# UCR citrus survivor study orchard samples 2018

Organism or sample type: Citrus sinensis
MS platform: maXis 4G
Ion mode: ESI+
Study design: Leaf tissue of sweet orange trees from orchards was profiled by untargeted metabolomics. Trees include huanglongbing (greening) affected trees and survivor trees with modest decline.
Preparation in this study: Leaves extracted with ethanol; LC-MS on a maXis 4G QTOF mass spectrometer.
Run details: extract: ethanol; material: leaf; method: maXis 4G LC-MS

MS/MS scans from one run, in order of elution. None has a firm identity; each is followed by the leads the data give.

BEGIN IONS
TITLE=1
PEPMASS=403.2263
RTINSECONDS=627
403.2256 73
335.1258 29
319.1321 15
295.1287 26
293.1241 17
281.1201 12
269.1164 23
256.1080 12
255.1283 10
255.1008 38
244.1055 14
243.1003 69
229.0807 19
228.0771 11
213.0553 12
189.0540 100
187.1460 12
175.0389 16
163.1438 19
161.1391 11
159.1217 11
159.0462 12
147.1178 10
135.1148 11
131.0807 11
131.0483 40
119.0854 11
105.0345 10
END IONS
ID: Small ions: 163.1438 C7H19N2O2+, 119.0854 C9H11+.

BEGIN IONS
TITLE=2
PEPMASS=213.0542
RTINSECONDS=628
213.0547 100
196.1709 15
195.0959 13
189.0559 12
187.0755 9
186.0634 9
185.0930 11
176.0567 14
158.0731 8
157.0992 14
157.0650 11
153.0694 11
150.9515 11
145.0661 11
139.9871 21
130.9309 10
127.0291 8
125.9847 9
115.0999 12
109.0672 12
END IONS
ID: Tentative composition C13H9O3+. This scan alone may not settle the call.

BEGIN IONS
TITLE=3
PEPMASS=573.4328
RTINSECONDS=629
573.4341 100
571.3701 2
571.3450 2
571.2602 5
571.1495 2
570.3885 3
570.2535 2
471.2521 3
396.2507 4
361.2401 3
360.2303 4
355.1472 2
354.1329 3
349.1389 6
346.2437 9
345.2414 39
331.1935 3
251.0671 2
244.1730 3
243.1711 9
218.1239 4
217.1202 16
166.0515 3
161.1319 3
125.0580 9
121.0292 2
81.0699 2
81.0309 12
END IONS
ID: Tentative composition C30H62NaO8+. Another ion of the same compound would help confirm this.

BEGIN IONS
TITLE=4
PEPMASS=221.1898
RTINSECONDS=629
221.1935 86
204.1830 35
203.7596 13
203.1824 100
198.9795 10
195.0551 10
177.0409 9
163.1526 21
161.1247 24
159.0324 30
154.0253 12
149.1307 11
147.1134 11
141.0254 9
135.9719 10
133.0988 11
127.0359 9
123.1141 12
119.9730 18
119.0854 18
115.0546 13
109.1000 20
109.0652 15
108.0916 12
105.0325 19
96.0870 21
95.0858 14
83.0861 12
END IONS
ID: Small ions: 119.0854 C9H11+, 109.0652 C7H9O+, 95.0858 C7H11+, 83.0861 C6H11+.

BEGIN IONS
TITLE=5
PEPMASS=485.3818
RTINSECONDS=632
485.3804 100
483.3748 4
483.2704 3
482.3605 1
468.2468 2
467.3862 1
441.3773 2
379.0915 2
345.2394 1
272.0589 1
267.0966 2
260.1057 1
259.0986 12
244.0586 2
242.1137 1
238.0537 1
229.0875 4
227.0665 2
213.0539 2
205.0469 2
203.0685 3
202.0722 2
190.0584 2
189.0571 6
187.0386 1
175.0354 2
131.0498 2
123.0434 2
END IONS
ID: Tentative composition C26H54NaO6+. Another ion of the same compound would help confirm this.

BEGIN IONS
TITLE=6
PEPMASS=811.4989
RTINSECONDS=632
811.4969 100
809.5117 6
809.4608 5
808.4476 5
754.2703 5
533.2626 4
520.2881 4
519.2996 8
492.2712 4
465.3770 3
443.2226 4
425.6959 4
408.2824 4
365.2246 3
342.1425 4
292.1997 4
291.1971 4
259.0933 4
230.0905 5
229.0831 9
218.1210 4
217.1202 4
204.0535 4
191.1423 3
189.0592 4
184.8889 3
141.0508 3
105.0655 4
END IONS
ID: Tentative composition C45H72NaO11+. This scan alone may not settle the call.

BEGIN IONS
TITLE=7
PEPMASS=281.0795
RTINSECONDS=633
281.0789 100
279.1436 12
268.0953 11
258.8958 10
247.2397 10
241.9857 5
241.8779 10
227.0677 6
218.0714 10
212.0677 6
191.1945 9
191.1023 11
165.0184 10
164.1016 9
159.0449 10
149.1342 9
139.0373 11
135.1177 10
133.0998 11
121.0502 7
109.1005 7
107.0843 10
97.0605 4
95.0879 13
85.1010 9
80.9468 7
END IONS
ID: Tentative composition C15H14NaO4+. This scan alone may not settle the call.

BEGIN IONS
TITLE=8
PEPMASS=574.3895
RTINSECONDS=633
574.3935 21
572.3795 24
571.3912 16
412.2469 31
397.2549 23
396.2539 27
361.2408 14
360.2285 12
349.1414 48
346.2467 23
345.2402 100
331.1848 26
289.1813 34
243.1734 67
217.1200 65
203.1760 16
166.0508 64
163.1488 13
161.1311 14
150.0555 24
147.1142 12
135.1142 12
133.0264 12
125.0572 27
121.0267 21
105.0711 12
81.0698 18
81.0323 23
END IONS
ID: Small ions: 163.1488 C12H19+, 81.0698 C6H9+.

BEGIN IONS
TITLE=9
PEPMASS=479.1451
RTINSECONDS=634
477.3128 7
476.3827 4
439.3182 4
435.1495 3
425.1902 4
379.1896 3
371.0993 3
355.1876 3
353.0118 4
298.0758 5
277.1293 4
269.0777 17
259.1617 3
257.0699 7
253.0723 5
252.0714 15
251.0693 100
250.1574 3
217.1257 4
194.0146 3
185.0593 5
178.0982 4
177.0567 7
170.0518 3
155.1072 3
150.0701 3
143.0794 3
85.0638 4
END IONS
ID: Tentative composition C28H24NaO6+. This scan alone may not settle the call.

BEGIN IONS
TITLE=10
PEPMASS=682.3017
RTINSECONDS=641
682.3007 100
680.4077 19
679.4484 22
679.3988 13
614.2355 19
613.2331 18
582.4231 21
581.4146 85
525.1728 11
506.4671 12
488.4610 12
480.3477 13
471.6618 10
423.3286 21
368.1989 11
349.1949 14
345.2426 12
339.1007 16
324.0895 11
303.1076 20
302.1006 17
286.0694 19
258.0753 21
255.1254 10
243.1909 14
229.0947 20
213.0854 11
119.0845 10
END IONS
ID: The ion is C40H44NO9+. This scan alone may not settle the call.

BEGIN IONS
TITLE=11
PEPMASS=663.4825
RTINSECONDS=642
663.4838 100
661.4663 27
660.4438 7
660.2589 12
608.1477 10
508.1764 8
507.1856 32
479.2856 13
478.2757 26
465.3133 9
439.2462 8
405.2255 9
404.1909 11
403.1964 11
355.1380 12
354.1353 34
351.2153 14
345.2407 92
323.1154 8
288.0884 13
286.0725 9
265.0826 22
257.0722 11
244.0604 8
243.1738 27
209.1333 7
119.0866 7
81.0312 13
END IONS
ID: Tentative composition C37H68NaO8+. This scan alone may not settle the call.

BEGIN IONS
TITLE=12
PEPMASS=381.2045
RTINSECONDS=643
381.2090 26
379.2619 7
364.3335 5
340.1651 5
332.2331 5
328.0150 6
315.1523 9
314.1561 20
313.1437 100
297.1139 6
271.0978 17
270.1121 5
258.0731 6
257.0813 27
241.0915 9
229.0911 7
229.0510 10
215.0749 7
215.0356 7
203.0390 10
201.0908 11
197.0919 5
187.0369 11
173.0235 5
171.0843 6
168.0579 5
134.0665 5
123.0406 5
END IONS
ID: Tentative composition C22H30NaO4+.

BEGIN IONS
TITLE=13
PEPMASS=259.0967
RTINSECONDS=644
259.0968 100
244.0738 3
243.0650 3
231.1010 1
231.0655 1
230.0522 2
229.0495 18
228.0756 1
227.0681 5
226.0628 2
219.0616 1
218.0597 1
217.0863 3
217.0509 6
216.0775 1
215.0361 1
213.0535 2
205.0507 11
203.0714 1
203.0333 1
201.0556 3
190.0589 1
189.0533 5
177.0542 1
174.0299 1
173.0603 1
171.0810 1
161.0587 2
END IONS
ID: Likely formula C15H14O4 ([M+H]+, ion C15H15O4+).
Peaks: 171.0810 = C12H11O+; 173.0603 = C11H9O2+; 177.0542 = C10H9O3+; 201.0556 = C12H9O3+; 203.0333 = C11H7O4+; 203.0714 = C12H11O3+; 205.0507 = C11H9O4+; 217.0863 = C13H13O3+; 229.0495 = C13H9O4+; 231.0655 = C13H11O4+; 231.1010 = C14H15O3+; 243.0650 = C14H11O4+; 244.0738 = C14H12O4+•; 259.0968 = C15H15O4+ precursor
Ranked candidates for C15H14O4 [M+H]+: Xanthoxyletin, COc1c2c(cc3oc(=O)ccc13)OC(C)(C)C=C2: 0.24; 5-Methoxyseselin, COc1cc2c(c3oc(=O)ccc13)C=CC(C)(C)O2: 0.07; other: 0.69

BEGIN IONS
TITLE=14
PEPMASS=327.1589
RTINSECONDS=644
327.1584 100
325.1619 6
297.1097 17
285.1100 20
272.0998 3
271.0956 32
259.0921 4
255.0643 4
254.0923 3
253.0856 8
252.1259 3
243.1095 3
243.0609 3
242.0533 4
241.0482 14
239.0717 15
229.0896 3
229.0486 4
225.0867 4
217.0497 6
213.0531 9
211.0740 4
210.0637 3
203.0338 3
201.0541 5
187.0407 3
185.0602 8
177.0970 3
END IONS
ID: The ion is C20H23O4+. This scan alone may not settle the call.

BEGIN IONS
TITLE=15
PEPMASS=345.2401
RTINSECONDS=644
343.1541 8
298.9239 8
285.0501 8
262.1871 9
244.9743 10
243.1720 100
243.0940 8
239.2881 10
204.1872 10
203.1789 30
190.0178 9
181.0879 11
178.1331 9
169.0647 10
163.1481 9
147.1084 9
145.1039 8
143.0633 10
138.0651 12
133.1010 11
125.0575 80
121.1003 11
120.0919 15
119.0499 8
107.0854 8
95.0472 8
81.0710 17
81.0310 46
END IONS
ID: Tentative composition C20H34NaO3+.
Peaks: 81.0310 = C3H6NaO+; 95.0472 = C4H8NaO+; 107.0854 = C8H11+; 119.0499 = C8H7O+; 121.1003 = C9H13+; 125.0575 = C5H10NaO2+; 133.1010 = C10H13+; 163.1481 = C12H19+; 203.1789 = C15H23+; 243.1720 = C15H24NaO+
